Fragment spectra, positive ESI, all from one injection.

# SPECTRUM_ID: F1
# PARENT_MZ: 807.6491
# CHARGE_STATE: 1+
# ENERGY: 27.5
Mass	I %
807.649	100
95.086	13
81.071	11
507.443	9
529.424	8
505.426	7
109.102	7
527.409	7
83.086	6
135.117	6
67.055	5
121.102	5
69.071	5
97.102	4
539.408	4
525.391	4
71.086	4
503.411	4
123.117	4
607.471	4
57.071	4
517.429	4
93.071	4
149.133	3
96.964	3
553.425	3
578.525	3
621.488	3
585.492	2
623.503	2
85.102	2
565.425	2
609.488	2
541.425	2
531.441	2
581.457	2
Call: Ion formula probably C50H88NaO6+. Observed at 1025 s.
Peak assignments: 807.649 C50H88NaO6+ (precursor); 623.503 C39H68NaO4+; 621.488 C39H66NaO4+; 609.488 C38H66NaO4+; 607.471 C38H64NaO4+; 585.492 C38H65O4+; 565.425 C35H58NaO4+; 553.425 C34H58NaO4+; 541.425 C33H58NaO4+; 539.408 C33H56NaO4+; 531.441 C32H60NaO4+; 529.424 C32H58NaO4+; 527.409 C32H56NaO4+; 517.429 C33H57O4+; 109.102 C8H13+; 97.102 C7H13+; 95.086 C7H11+; 93.071 C7H9+; 85.102 C6H13+; 83.086 C6H11+; 81.071 C6H9+; 71.086 C5H11+; 69.071 C5H9+; 67.055 C5H7+; 57.071 C4H9+

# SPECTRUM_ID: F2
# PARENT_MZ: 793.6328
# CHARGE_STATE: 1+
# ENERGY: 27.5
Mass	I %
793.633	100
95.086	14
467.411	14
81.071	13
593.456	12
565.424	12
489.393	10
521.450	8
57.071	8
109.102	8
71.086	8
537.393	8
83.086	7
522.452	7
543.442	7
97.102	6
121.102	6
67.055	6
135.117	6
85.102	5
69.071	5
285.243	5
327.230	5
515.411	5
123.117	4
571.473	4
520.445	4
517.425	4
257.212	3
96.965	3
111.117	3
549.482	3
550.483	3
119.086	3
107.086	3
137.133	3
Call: C49H86NaO6+; most likely C49H86O6 as [M+Na]+. No structure assigned. Likely class: Glycerolipids. Observed at 1026 s.
Peak assignments: 793.633 C49H86NaO6+ (precursor); 593.456 C37H62NaO4+; 571.473 C35H64NaO4+; 565.424 C35H58NaO4+; 537.393 C33H54NaO4+; 517.425 C31H58NaO4+; 489.393 C29H54NaO4+; 327.230 C20H32NaO2+; 285.243 C17H33O3+; 257.212 C15H29O3+; 137.133 C10H17+; 119.086 C9H11+; 111.117 C8H15+; 109.102 C8H13+; 107.086 C8H11+; 97.102 C7H13+; 95.086 C7H11+; 85.102 C6H13+; 83.086 C6H11+; 81.071 C6H9+; 71.086 C5H11+; 69.071 C5H9+; 67.055 C5H7+; 57.071 C4H9+

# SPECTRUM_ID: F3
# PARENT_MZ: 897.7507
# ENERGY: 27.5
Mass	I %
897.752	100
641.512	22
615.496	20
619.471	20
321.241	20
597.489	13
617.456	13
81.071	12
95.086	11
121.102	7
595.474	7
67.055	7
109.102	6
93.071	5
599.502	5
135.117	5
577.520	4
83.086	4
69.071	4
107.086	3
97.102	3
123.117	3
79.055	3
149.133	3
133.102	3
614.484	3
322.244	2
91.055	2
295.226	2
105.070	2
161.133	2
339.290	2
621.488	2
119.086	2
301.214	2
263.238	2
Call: The ion is C55H102NaO7+. Likely class: Glycerolipids. The spectrum may be mixed. Observed at 1026 s.
Peak assignments: 897.752 C55H102NaO7+ (precursor); 599.502 C37H68NaO4+; 597.489 C37H66NaO4+; 595.474 C37H64NaO4+; 577.520 C35H70NaO4+; 339.290 C21H39O3+; 321.241 C18H34NaO3+; 301.214 C18H30NaO2+; 295.226 C16H32NaO3+; 263.238 C18H31O+; 161.133 C12H17+; 133.102 C10H13+; 119.086 C9H11+; 109.102 C8H13+; 107.086 C8H11+; 105.070 C8H9+; 97.102 C7H13+; 95.086 C7H11+; 93.071 C7H9+; 91.055 C7H7+; 83.086 C6H11+; 81.071 C6H9+; 79.055 C6H7+; 69.071 C5H9+; 67.055 C5H7+

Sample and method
Source: Homo sapiens
Instrument: Thermo Q Exactive Orbitrap
Clinical group: healthy
Material: adipose tissue
Extract: hexane phase (neutral lipids)
This injection: sample source: Gluteal WAT; extraction phase: HEX; chromatography: Reversed phase; Thermo Accucore C18 (150 x 2.1mm,2.6um)
Title: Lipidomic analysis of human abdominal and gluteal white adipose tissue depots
